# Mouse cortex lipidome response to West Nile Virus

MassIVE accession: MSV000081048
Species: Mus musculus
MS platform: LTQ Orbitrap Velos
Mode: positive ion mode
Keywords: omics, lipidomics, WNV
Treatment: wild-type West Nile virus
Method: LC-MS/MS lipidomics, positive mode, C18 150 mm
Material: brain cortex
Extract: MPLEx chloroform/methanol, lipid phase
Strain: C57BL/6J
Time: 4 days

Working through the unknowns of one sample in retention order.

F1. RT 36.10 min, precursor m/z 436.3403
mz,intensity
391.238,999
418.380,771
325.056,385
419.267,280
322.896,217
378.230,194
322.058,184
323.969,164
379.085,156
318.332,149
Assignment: Ion formula probably C26H46NO4+. Much of the strong signal is not assigned to this ion.

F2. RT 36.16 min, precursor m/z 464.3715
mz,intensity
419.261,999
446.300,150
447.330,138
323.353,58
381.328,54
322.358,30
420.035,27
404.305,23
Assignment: The ion is C28H50NO4+. This scan alone may not settle the call. Much of the strong signal is not assigned to this ion.

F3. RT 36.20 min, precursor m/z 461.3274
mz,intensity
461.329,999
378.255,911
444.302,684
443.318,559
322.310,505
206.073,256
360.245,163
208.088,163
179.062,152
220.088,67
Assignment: Precursor loses NH3 to 444.302, H2O to 443.318. Tentative formulas, best first: C28H46ClN2O+ (98% of fragment height). Top candidate: [M+H]+ of C28H45ClN2O. Assuming C28H46ClN2O+: fragments: 444.302 C28H43ClNO+, 443.318 C28H44ClN2+, 378.255 C23H37ClNO+, 360.245 C23H35ClN+, 322.310 C21H40NO+, 220.088 C13H15ClN+, 208.088 C12H15ClN+, 206.073 C12H13ClN+, 179.062 C11H12Cl+. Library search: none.

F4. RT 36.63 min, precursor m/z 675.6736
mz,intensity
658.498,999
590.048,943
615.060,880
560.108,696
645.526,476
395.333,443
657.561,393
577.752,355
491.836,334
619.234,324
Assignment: Ion formula probably C44H87N2O2+. Another ion of the same compound would help confirm this. Much of the strong signal is not assigned to this ion.

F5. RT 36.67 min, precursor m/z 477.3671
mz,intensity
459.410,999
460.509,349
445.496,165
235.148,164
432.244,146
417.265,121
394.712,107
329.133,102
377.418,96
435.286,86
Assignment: Ion formula probably C28H49N2O4+. This scan alone may not settle the call.

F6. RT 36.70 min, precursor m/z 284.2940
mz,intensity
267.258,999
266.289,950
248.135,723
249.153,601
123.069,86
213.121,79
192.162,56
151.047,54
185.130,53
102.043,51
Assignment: Ion formula probably C18H38NO+.

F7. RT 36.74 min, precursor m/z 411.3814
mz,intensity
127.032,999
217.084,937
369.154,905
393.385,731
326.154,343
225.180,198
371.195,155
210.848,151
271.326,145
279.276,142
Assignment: Ion formula probably C26H51O3+. This scan alone may not settle the call. Much of the strong signal is not assigned to this ion.

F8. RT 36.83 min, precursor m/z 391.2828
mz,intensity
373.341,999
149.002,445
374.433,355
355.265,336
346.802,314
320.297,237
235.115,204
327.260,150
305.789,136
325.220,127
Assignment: Ion formula probably C24H39O4+. This scan alone may not settle the call.
